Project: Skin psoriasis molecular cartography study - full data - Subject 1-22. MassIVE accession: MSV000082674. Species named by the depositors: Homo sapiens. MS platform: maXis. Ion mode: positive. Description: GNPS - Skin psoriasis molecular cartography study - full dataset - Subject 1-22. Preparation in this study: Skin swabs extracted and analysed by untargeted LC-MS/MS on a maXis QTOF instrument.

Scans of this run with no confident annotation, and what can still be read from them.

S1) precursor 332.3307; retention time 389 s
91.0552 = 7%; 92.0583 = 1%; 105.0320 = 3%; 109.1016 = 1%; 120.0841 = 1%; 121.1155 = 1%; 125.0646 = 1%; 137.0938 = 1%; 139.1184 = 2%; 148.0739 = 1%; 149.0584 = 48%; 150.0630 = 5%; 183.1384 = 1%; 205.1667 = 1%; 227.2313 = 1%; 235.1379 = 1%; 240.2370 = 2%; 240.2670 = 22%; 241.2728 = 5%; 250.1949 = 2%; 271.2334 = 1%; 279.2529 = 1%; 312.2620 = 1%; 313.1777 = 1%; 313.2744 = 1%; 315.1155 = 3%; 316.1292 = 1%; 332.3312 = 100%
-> Composition C23H42N+; not identified further. This scan alone may not settle the call.

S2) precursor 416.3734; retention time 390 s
109.1025 = 3%; 133.0939 = 3%; 141.0131 = 3%; 158.0881 = 3%; 159.0292 = 8%; 160.0694 = 3%; 169.0117 = 7%; 187.0233 = 18%; 214.8454 = 2%; 215.0180 = 3%; 227.1981 = 3%; 234.0938 = 2%; 256.0545 = 3%; 271.0836 = 23%; 297.2780 = 100% C19H37O2+; 298.2799 = 15%; 299.1460 = 6%; 300.1507 = 3%; 327.1455 = 4%; 345.1471 = 5%; 357.2802 = 3%; 397.2262 = 3%; 399.2408 = 3%; 401.2144 = 18%; 413.1456 = 3%; 413.3315 = 3%; 414.3536 = 4%; 416.3725 = 93% C24H50NO4+ precursor
-> Ion formula probably C24H50NO4+.
Ranked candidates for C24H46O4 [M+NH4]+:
Dilauroyl peroxide, CCCCCCCCCCCC(=O)OOC(=O)CCCCCCCCCCC, p=0.10
6-octadecanoyloxyhexanoic acid, CCCCCCCCCCCCCCCCCC(=O)OCCCCCC(=O)O, p=0.04
other, p=0.86

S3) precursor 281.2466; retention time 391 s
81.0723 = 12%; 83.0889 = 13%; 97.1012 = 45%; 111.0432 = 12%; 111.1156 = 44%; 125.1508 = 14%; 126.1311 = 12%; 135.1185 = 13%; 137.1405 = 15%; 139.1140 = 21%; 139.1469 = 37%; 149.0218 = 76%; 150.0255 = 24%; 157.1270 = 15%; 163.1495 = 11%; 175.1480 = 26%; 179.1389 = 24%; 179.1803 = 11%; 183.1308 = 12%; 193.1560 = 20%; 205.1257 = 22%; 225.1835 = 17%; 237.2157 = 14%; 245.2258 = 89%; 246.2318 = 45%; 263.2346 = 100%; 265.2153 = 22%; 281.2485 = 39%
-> A weak lead: FA 18:2, C18H32O2, [M+H]+.

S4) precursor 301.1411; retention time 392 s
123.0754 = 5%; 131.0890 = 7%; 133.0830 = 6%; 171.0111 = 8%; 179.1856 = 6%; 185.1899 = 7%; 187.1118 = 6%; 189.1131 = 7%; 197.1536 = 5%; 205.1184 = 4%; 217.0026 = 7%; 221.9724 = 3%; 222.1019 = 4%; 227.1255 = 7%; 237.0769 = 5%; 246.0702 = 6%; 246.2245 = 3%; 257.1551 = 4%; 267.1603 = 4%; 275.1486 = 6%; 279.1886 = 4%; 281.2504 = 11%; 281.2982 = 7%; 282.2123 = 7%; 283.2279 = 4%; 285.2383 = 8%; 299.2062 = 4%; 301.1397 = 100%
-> Ion formula probably C16H22NaO4+. This scan alone may not settle the call.

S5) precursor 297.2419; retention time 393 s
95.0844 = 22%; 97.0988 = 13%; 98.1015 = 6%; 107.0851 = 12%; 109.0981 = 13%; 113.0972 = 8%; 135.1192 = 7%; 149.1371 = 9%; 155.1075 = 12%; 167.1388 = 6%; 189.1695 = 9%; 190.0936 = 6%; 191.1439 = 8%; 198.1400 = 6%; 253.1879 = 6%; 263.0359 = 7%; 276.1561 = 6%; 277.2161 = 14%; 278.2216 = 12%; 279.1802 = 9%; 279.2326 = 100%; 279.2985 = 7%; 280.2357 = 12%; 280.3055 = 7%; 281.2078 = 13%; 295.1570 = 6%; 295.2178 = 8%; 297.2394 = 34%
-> Composition C18H33O3+; not identified further. This scan alone may not settle the call.

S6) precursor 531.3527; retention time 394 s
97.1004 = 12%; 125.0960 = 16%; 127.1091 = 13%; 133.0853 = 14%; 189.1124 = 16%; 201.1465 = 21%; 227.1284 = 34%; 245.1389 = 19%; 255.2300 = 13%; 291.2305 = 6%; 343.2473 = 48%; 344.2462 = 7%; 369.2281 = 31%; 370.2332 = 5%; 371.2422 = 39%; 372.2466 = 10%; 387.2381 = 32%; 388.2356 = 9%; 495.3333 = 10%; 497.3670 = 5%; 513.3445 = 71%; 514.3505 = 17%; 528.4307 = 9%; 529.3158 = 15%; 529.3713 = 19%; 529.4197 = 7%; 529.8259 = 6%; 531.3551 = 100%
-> Tentative formulas, best first: C29H47N4O5+ (score 0.28, explains 91%). Low-mass fragments fit 125.0960 C8H13O+, 97.1004 C7H13+.

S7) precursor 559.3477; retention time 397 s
95.0861 = 7% C7H11+; 125.0934 = 9%; 133.0850 = 11% C6H13O3+; 163.0729 = 9%; 171.1030 = 14%; 189.1112 = 41% C9H17O4+; 201.1120 = 16% C10H17O4+; 227.1267 = 100% C12H19O4+; 228.1328 = 7%; 245.1358 = 8% C12H21O5+; 265.1464 = 7%; 283.2638 = 15% C18H35O2+; 291.2380 = 8%; 369.2304 = 9%; 371.2424 = 90% C20H35O6+; 372.2457 = 19%; 397.2218 = 63% C21H33O7+; 398.2274 = 10%; 415.2342 = 72%; 416.2393 = 21%; 523.3673 = 7%; 541.3396 = 71%; 542.3387 = 15% C29H50O9+•; 543.3492 = 10%; 556.4511 = 8%; 557.3525 = 8%; 557.4182 = 8%; 559.3516 = 9%
-> Ion formula probably C29H51O10+.

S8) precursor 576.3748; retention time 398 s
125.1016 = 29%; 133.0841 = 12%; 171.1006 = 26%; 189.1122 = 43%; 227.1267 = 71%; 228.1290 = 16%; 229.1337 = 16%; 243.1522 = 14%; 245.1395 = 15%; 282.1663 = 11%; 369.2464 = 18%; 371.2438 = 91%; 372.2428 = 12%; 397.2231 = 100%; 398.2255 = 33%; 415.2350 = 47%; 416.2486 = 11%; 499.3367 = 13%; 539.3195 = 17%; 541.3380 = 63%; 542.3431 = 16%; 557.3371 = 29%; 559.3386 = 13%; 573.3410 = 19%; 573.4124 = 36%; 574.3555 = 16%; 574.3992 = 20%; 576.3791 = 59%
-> Losses from the precursor: H2O + NH3 to 541.3380.

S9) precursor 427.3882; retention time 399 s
309.2787 = 2%; 324.3255 = 100% C21H42NO+; 325.3293 = 22%; 326.3338 = 2%; 427.3889 = 15% C25H51N2O3+ precursor
-> Tentatively carboxymethyl-dimethyl-[3-(octadecanoylamino)propyl]azanium, CCCCCCCCCCCCCCCCCC(=O)NCCC[N+](C)(C)CC(=O)[O-] or a related isomer (C25H50N2O3, [M+H]+).
Ranked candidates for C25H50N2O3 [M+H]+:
carboxymethyl-dimethyl-[3-(octadecanoylamino)propyl]azanium, CCCCCCCCCCCCCCCCCC(=O)NCCC[N+](C)(C)CC(=O)[O-], p=0.69
CC(C)CCCCCCCCCCCCCCC(=O)NCCC[N+](C)(C)CC(=O)[O-], p=0.06
other, p=0.25

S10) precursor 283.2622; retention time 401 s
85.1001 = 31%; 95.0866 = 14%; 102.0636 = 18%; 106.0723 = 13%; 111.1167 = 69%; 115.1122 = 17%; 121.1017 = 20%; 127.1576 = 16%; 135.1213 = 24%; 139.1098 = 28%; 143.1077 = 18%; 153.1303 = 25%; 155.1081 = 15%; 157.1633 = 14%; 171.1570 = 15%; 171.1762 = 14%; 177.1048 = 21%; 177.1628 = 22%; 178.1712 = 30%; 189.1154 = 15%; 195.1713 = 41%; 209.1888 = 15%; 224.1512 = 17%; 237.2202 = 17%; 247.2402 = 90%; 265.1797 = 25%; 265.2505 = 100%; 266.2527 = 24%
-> Composition C18H35O2+; not identified further.

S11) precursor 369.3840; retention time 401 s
117.0922 = 3%; 150.0679 = 2%; 189.1118 = 3%; 227.1237 = 7%; 246.2434 = 2%; 268.2620 = 7% C17H34NO+; 309.2713 = 3%; 311.2074 = 2%; 324.3242 = 100% C21H42NO+ loss of C2H7N; 325.3307 = 14%; 326.3341 = 3%; 355.1044 = 3%; 367.2676 = 3%; 367.3618 = 3%; 369.3848 = 97% C23H49N2O+ precursor
-> Ion formula probably C23H49N2O+.
Ranked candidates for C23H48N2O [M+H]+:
Stearamidopropyl dimethylamine, CCCCCCCCCCCCCCCCCC(=O)NCCCN(C)C, p=0.33
N-[3-(dimethylamino)propyl]-16-methylheptadecanamide, CC(C)CCCCCCCCCCCCCCC(=O)NCCCN(C)C, p=0.16
N-[1-(dimethylamino)propan-2-yl]octadecanamide, CCCCCCCCCCCCCCCCCC(=O)NC(C)CN(C)C, p=0.03
other, p=0.48

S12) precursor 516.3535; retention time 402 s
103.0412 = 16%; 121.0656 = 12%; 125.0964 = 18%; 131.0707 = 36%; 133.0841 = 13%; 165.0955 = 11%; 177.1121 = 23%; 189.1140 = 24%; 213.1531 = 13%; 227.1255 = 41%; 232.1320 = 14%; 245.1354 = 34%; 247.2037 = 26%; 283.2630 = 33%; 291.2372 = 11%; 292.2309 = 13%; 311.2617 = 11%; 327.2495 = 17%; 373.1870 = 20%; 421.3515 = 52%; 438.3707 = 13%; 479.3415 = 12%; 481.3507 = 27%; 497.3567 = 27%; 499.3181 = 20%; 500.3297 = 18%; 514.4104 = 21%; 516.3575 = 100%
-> Low-mass fragments fit 125.0964 C8H13O+.

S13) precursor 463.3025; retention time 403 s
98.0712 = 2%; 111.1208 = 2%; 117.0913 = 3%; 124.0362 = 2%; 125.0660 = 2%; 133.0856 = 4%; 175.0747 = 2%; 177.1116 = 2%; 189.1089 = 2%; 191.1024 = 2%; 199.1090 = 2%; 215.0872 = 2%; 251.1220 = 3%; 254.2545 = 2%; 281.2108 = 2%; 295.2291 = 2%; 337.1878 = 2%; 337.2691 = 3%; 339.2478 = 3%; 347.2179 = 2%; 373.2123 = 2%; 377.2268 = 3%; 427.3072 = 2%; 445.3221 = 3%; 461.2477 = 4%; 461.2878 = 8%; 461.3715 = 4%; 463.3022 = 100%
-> Ion formula probably C25H44NaO6+. This ion alone may not settle the call.

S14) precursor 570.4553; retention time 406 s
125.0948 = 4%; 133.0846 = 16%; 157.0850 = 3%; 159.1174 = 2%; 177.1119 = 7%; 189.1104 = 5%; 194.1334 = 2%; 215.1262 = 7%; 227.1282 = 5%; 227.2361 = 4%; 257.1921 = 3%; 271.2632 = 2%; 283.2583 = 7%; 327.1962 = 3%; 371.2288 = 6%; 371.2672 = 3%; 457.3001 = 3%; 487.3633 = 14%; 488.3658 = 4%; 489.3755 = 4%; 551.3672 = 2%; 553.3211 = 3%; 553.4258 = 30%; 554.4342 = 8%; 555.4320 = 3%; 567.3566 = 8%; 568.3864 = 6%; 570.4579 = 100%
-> Tentative formulas, best first: C36H60NO4+ (score 0.25, explains 70%); C33H64NO4S+ (score 0.10, explains 73%). Losses from the precursor: NH3 to 553.4258.

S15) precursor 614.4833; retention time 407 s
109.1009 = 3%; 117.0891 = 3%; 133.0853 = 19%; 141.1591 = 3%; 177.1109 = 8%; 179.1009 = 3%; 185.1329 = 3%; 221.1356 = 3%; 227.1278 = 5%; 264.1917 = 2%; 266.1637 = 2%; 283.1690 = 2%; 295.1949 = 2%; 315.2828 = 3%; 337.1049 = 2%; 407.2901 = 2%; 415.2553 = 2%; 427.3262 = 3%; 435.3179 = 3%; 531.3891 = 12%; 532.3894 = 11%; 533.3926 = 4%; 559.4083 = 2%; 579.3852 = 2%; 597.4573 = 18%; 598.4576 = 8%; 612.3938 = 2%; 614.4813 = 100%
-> Ion formula probably C31H68NO10+.

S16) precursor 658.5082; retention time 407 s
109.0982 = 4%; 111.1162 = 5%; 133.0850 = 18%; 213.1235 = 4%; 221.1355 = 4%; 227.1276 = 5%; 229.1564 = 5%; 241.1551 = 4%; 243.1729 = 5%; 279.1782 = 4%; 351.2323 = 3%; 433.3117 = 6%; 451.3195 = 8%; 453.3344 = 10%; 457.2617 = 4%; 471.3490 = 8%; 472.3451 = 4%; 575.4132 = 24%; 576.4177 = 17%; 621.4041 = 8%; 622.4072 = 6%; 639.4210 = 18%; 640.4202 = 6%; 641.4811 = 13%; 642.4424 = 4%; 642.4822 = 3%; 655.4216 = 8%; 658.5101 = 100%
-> Ion formula probably C33H72NO11+. This scan alone may not settle the call.

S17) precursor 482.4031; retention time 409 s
85.1008 = 4%; 89.0576 = 4%; 97.1008 = 4%; 133.0844 = 14%; 133.1037 = 3%; 134.0879 = 4%; 135.0941 = 2%; 147.0740 = 2%; 151.1115 = 3%; 153.0911 = 2%; 177.1104 = 14%; 213.1617 = 3%; 221.1426 = 4%; 239.1492 = 3%; 263.1597 = 2%; 271.2639 = 5%; 272.2644 = 2%; 283.1745 = 17% C12H27O7+; 313.2286 = 2%; 315.2803 = 4%; 323.2549 = 2%; 430.3050 = 2%; 449.3381 = 3%; 465.3794 = 100% C25H53O7+ loss of NH3; 466.3822 = 27%; 467.3840 = 6%; 480.3773 = 5%; 482.4052 = 52% C25H56NO7+ precursor
-> Ion C25H56NO7+, likely [M+NH4]+ of C25H52O7; structure open.
Ranked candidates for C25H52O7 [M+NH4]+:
CCCCCCCCCCCCCOCCOCCOCCOCCOCCOCCO, p=0.33
CC(C)CCCCCCCCCCOCCOCCOCCOCCOCCOCCO, p=0.15
other, p=0.52

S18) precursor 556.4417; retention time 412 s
89.0589 = 5% C4H9O2+; 111.1151 = 1%; 113.1314 = 1%; 117.0916 = 2% C6H13O2+; 127.1468 = 1%; 133.0851 = 16% C6H13O3+; 134.0894 = 2%; 169.1943 = 1%; 177.1111 = 8% C8H17O4+; 178.1143 = 1%; 213.2216 = 2% C14H29O+; 221.1397 = 1%; 222.1396 = 1%; 227.1384 = 1%; 257.2473 = 4% C16H33O2+; 283.1741 = 2% C12H27O7+; 301.2769 = 2%; 309.1873 = 1%; 327.2020 = 1%; 371.2245 = 5% C16H35O9+; 507.3587 = 1%; 539.4139 = 42% C28H59O9+ loss of NH3; 540.4235 = 10%; 541.4081 = 3%; 553.3639 = 1%; 553.4297 = 3%; 554.4404 = 2%; 556.4417 = 100% C28H62NO9+ precursor
-> Tentatively Octaethylene glycol monododecyl ether, CCCCCCCCCCCCOCCOCCOCCOCCOCCOCCOCCOCCO or a related isomer (C28H58O9, [M+NH4]+).
Ranked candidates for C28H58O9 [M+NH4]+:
Octaethylene glycol monododecyl ether, CCCCCCCCCCCCOCCOCCOCCOCCOCCOCCOCCOCCO, p=0.61
other, p=0.39

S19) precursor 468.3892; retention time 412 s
89.0591 = 10%; 133.0852 = 20%; 134.0878 = 2%; 177.1109 = 14%; 221.1398 = 3%; 257.2477 = 6% C16H33O2+; 283.1747 = 15% C12H27O7+; 301.2711 = 4%; 451.3621 = 100% C24H51O7+ loss of NH3; 452.3664 = 33%; 453.3643 = 4%; 468.3878 = 52%
-> Likely Hexaethylene glycol monododecyl ether, CCCCCCCCCCCCOCCOCCOCCOCCOCCOCCO or a close isomer (C24H50O7, [M+NH4]+).
Ranked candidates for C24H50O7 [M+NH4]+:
Hexaethylene glycol monododecyl ether, CCCCCCCCCCCCOCCOCCOCCOCCOCCOCCO, p=0.70
other, p=0.30
